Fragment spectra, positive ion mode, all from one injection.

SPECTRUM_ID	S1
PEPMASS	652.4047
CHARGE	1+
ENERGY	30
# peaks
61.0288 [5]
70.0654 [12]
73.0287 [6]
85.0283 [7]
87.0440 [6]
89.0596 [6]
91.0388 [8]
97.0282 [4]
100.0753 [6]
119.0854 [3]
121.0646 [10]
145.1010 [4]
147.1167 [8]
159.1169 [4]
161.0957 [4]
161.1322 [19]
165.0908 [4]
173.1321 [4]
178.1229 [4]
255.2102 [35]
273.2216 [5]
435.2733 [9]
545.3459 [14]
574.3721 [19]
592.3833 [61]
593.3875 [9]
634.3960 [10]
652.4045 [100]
C35H58NO10+; most likely C35H57NO10 as [M+H]+. No structure assigned. Likely class: Steroids and steroid derivatives. Estimated probability 0.89. It comes off at 475 s.
Structure candidates for C35H57NO10 [M+H]+, most likely first: CC(=O)OC1CC(CO)CNC12OC1CC3C4CCC5CC(OC6OC(CO)C(O)C(O)C6O)CCC5(C)C4CCC3(C)C1C2C (in silico) (0.11); other (0.89)
Peaks: 61.0288 C2H5O2+; 70.0654 C4H8N+; 73.0287 C3H5O2+; 85.0283 C4H5O2+; 87.0440 C4H7O2+; 91.0388 C3H7O3+; 97.0282 C5H5O2+; 100.0753 C5H10NO+; 119.0854 C9H11+; 121.0646 C8H9O+; 145.1010 C11H13+; 147.1167 C11H15+; 159.1169 C12H15+; 161.0957 C11H13O+; 161.1322 C12H17+; 165.0908 C10H13O2+; 173.1321 C13H17+; 178.1229 C11H16NO+; 255.2102 C19H27+; 273.2216 C19H29O+; 435.2733 C25H39O6+; 545.3459 C32H49O7+; 574.3721 C33H52NO7+; 592.3833 C33H54NO8+; 634.3960 C35H56NO9+; 652.4045 C35H58NO10+ precursor

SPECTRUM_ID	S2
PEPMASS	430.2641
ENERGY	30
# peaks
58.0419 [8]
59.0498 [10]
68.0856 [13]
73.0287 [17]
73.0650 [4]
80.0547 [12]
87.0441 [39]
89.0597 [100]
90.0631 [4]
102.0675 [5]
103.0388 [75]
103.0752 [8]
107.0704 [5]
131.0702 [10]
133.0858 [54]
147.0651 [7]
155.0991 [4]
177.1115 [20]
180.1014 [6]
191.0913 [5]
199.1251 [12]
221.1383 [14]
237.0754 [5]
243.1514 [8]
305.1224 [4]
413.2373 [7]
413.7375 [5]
Likely multiply charged ion. This ion alone may not settle the call. Estimated probability 0.90. It comes off at 499 s.

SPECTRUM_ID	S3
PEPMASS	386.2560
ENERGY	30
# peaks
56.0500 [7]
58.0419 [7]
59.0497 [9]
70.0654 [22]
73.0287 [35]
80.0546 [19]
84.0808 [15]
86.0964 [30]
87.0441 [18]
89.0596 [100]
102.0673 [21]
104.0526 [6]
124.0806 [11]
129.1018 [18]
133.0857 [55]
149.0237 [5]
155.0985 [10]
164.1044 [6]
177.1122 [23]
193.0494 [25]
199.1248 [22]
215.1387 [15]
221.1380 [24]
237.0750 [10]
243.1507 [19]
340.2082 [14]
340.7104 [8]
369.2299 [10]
By mass alone: 133.0857 C6H13O3+, 129.1018 C6H13N2O+, 89.0596 C4H9O2+, 87.0441 C4H7O2+, 86.0964 C5H12N+, 84.0808 C5H10N+, 73.0287 C3H5O2+, 70.0654 C4H8N+, 59.0497 C3H7O+, 56.0500 C3H6N+. It comes off at 494 s.

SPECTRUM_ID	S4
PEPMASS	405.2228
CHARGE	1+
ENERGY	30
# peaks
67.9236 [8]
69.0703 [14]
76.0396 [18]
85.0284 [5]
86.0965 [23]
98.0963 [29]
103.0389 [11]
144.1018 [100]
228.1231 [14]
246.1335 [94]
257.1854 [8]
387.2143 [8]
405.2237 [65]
C18H33N2O8+; most likely C18H32N2O8 as [M+H]+. No structure assigned. Likely class: Carboxylic acids and derivatives. Estimated probability 0.80. It comes off at 411 s.
Peaks: 69.0703 C5H9+; 76.0396 C2H6NO2+; 85.0284 C4H5O2+; 86.0965 C5H12N+; 98.0963 C6H12N+; 103.0389 C4H7O3+; 144.1018 C7H14NO2+; 228.1231 C11H18NO4+; 246.1335 C11H20NO5+; 257.1854 C13H25N2O3+; 405.2237 C18H33N2O8+ precursor

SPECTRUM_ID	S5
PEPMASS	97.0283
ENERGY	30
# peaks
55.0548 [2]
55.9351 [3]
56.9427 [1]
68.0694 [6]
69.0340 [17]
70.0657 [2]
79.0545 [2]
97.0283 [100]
Precursor loses CO to 69.0340. By mass alone: 69.0340 C4H5O+. It comes off at 480 s.

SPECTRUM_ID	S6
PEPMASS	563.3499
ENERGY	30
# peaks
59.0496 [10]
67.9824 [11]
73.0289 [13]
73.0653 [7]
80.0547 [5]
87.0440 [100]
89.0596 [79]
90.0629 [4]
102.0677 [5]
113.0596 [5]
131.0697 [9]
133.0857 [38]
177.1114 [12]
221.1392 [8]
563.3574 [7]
By mass alone: 133.0857 C6H13O3+, 113.0596 C6H9O2+, 89.0596 C4H9O2+, 87.0440 C4H7O2+, 73.0653 C4H9O+, 73.0289 C3H5O2+, 59.0496 C3H7O+. It comes off at 517 s.

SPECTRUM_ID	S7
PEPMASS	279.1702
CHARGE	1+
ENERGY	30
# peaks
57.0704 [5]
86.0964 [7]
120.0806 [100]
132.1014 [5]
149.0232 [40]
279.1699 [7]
[M+H]+ of C15H22N2O3; a weak lead is H-Ile-Phe, CCC(C)C(N)C(=O)NC(Cc1ccccc1)C(=O)O or something close to it. Likely class: Carboxylic acids and derivatives. Estimated probability 0.62. It comes off at 493 s.
Structure candidates for C15H22N2O3 [M+H]+, most likely first: H-Leu-Phe-OH, CC(C)CC(N)C(=O)NC(Cc1ccccc1)C(=O)O (0.12); H-Phe-Leu-OH, CC(C)CC(NC(=O)C(N)Cc1ccccc1)C(=O)O (0.06); H-Ile-Phe, CCC(C)C(N)C(=O)NC(Cc1ccccc1)C(=O)O (0.05); Phenylalanylisoleucine, CCC(C)C(NC(=O)C(N)Cc1ccccc1)C(=O)O (0.03); other (0.74)
Peaks: 57.0704 C4H9+; 86.0964 C5H12N+; 120.0806 C8H10N+; 132.1014 C6H14NO2+; 149.0232 C8H5O3+; 279.1699 C15H23N2O3+ precursor

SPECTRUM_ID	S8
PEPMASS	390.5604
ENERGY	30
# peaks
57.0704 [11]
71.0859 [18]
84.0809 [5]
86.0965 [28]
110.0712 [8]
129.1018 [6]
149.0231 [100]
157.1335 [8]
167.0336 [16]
By mass alone: 157.1335 C8H17N2O+, 129.1018 C6H13N2O+, 110.0712 C5H8N3+, 86.0965 C5H12N+, 84.0809 C5H10N+, 71.0859 C5H11+, 57.0704 C4H9+. The spectrum may be mixed. It comes off at 450 s.

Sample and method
Acquired on: Thermo Scientific Q Exactive Plus
